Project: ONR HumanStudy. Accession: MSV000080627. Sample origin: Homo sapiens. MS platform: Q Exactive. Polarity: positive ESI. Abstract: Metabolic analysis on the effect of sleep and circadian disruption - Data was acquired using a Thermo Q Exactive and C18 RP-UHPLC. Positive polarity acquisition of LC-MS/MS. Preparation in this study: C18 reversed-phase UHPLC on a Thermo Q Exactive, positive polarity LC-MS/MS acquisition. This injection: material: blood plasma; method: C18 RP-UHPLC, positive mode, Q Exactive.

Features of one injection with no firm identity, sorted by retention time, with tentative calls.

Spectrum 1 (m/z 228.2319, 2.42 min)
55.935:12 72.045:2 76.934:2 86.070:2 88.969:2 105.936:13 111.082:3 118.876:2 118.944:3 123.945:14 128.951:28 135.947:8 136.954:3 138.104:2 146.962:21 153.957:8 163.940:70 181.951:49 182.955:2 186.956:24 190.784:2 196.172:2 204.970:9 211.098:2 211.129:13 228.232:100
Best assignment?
Likely inorganic or metal-containing ion. Confidence 0.80.

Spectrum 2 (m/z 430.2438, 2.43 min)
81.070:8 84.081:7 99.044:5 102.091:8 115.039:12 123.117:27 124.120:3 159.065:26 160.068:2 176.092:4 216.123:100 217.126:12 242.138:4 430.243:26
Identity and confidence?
[M+H]+ of C21H35NO8, probably COC(=O)CCC(=O)OCCN1C(C)(C)CC(OC(=O)CCC(=O)OC)CC1(C)C. Class: Carboxylic acids and derivatives. Confidence 0.78.
Candidates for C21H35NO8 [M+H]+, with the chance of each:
COC(=O)CCC(=O)OCCN1C(C)(C)CC(OC(=O)CCC(=O)OC)CC1(C)C 78%
something else 22%
Peak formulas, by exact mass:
81.070 C6H9+
84.081 C5H10N+ tetrahydropyridinium (piperidine type)
99.044 C5H7O2+
102.091 C5H12NO+
115.039 C5H7O3+ from *C(=O)CCC(=O)OC
123.117 C9H15+
159.065 C7H11O4+ from *CCOC(=O)CCC(=O)OC
176.092 C7H14NO4+
216.123 C10H18NO4+
430.243 C21H36NO8+ (precursor)

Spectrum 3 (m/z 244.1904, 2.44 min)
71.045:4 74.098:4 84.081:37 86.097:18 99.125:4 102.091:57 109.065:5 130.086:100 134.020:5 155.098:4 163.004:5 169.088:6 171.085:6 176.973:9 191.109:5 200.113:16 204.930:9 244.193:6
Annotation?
Likely formula C13H25NO3 ([M+H]+, ion C13H26NO3+). Class: Carboxylic acids and derivatives. Confidence 0.78.
Peak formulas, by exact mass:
84.081 C5H10N+
86.097 C5H12N+
102.091 C5H12NO+
109.065 C7H9O+
130.086 C6H12NO2+
244.193 C13H26NO3+ (precursor)

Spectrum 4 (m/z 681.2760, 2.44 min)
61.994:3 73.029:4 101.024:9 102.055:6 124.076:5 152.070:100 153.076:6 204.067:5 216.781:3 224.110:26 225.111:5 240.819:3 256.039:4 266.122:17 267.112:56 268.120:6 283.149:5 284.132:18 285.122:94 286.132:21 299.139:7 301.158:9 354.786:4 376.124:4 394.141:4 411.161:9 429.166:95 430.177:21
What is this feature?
Small ions: 124.076 C7H10NO+, 102.055 C4H8NO2+, 101.024 C4H5O3+.

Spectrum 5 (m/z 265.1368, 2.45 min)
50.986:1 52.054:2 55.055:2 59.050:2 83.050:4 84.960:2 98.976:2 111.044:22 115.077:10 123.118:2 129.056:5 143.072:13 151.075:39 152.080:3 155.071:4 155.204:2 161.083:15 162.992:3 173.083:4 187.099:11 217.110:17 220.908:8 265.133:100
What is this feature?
Small ions: 83.050 C5H7O+, 59.050 C3H7O+, 55.055 C4H7+.

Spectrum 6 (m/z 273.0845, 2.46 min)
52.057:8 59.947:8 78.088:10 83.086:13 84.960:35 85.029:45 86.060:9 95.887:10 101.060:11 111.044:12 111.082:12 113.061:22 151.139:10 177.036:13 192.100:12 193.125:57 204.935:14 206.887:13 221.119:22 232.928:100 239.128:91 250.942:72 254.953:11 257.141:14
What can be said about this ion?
Ion formula C12H14N2NaO4+; adduct and structure open. This ion alone may not settle the call.

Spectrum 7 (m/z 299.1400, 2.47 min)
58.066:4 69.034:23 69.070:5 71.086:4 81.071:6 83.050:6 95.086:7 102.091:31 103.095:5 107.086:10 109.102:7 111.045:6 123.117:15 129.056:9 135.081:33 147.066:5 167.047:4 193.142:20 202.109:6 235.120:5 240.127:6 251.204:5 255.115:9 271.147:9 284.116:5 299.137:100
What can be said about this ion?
Tentative composition C17H19N2O3+. A better scan would help confirm this. Confidence 0.74.
Peak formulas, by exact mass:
58.066 C3H8N+
69.034 C4H5O+
69.070 C5H9+
71.086 C5H11+
81.071 C6H9+
83.050 C5H7O+
95.086 C7H11+
102.091 C5H12NO+
107.086 C8H11+
109.102 C8H13+
111.045 C6H7O2+
123.117 C9H15+
129.056 C6H9O3+
135.081 C9H11O+
202.109 C12H14N2O+•
235.120 C13H17NO3+•
240.127 C15H16N2O+•
284.116 C16H16N2O3+•
299.137 C17H19N2O3+ (precursor)

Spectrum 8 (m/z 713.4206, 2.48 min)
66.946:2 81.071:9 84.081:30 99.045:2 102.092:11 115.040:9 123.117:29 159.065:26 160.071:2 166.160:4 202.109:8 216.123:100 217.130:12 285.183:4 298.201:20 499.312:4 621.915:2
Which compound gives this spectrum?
Tentative composition C36H61N2O12+. Confidence 0.67.
Peak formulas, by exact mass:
81.071 C6H9+
84.081 C5H10N+
102.092 C5H12NO+
123.117 C9H15+
159.065 C7H11O4+
216.123 C10H18NO4+
298.201 C16H28NO4+
499.312 C23H47O11+

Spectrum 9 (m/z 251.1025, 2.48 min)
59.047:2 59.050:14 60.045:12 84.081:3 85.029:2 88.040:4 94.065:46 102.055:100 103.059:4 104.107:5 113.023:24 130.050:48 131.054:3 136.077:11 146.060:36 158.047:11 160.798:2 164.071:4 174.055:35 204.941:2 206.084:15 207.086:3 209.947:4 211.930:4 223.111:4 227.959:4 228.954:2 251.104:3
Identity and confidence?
Tentatively methyl 4-(2-aminophenyl)-2-formamido-4-oxobutanoate, COC(=O)C(CC(=O)c1ccccc1N)NC=O or a related isomer (C12H14N2O4, [M+H]+). Confidence 0.51.
Candidates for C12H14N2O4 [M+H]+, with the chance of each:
methyl 4-(2-aminophenyl)-2-formamido-4-oxobutanoate, COC(=O)C(CC(=O)c1ccccc1N)NC=O 34%
something else 66%
Peak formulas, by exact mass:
59.050 C3H7O+
60.045 C2H6NO+
94.065 C6H8N+
102.055 C4H8NO2+
113.023 C5H5O3+
130.050 C5H8NO3+
146.060 C9H8NO+
158.047 C9H6N2O+•
174.055 C10H8NO2+ (C2H7NO2 lost)
251.104 C12H15N2O4+ (precursor)

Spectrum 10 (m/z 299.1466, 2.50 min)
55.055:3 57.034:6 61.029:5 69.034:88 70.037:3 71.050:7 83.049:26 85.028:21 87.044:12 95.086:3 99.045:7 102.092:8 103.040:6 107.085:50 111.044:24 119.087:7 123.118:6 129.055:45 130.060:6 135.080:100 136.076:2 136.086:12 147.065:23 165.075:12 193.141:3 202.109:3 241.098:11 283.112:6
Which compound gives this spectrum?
Small ions: 107.085 C8H11+, 99.045 C5H7O2+, 87.044 C4H7O2+, 85.028 C4H5O2+, 71.050 C4H7O+, 69.034 C4H5O+, 61.029 C2H5O2+, 57.034 C3H5O+.

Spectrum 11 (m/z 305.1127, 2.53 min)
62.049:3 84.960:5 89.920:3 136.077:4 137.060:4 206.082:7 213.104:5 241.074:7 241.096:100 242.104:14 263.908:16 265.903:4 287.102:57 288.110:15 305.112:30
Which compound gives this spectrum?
Likely formula C15H16N2O5 ([M+H]+, ion C15H17N2O5+). Confidence 0.81.
Peak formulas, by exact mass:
241.096 C14H13N2O2+ (CH2O2 + H2O lost)
242.104 C14H14N2O2+•
287.102 C15H15N2O4+ (H2O lost)
288.110 C15H16N2O4+•
305.112 C15H17N2O5+ (precursor)

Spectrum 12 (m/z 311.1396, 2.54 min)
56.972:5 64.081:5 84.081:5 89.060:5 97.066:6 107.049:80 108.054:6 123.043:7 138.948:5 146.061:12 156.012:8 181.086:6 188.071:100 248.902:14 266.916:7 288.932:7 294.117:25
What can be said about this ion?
Likely formula C18H18N2O3 ([M+H]+, ion C18H19N2O3+). Confidence 0.95.
Candidates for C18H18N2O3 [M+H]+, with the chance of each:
O=C(O)C(Cc1c[nH]c2ccccc12)NCc1ccc(O)cc1 14%
something else 86%
Peak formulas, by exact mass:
84.081 C5H10N+
97.066 C6H9O+
107.049 C7H7O+
181.086 C10H13O3+
188.071 C11H10NO2+

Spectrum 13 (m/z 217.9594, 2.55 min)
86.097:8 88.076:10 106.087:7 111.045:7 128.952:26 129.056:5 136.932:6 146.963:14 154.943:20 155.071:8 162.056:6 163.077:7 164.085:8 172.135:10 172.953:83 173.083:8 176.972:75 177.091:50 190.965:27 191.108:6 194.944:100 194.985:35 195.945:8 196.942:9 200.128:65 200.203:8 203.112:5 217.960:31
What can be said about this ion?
Likely inorganic or metal-containing ion. Confidence 0.80.

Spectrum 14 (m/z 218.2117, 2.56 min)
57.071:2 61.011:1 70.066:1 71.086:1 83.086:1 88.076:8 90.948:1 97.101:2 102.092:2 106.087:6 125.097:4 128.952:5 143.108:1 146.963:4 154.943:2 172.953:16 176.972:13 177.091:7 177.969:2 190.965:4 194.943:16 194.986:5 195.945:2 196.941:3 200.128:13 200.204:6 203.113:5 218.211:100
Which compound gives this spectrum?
Tentative composition C12H28NO2+. A better scan would help confirm this.

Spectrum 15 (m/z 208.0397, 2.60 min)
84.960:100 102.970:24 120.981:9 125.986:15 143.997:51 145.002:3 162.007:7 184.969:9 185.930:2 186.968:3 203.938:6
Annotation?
Probably not a sample metabolite as such: calcium adduct ion, CaC7H10N3O2+. Confidence 0.80.

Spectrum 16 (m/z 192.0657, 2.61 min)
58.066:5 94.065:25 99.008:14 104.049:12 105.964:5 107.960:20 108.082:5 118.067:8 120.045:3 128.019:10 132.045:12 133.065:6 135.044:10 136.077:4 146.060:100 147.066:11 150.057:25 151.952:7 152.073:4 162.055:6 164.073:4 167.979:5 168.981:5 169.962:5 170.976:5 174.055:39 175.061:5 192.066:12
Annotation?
Likely formula C10H9NO3 ([M+H]+, ion C10H10NO3+). Confidence 0.84.
Peak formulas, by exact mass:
94.065 C6H8N+ (C4H2O3 lost)
99.008 C4H3O3+ (C6H7N lost)
104.049 C7H6N+ (C3H4O3 lost)
132.045 C8H6NO+ (C2H4O2 lost)
133.065 C9H9O+ (CHNO2 lost)
135.044 C8H7O2+ (C2H3NO lost)
146.060 C9H8NO+ (CH2O2 lost)
162.055 C9H8NO2+ (CH2O lost)
174.055 C10H8NO2+ (H2O lost)
192.066 C10H10NO3+ (precursor)

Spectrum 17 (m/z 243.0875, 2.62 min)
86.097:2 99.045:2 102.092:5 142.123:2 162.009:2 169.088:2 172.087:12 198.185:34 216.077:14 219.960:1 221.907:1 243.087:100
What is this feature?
lumichrome, Cc1cc2nc3[nH]c(=O)[nH]c(=O)c3nc2cc1C; C12H10N4O2, [M+H]+. No standard was run.

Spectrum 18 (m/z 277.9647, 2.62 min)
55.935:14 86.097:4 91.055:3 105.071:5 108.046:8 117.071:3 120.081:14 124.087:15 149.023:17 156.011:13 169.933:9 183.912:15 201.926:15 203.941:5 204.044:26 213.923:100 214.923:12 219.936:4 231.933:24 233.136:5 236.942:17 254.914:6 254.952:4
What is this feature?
Likely inorganic or metal-containing ion. Confidence 0.80.

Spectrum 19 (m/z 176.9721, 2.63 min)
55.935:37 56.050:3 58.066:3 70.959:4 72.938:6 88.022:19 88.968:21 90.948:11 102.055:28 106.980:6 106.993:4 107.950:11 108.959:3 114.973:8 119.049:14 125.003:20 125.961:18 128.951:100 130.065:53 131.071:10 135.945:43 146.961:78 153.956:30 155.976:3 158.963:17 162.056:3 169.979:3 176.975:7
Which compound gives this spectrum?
Likely inorganic or metal-containing ion. Confidence 0.80.
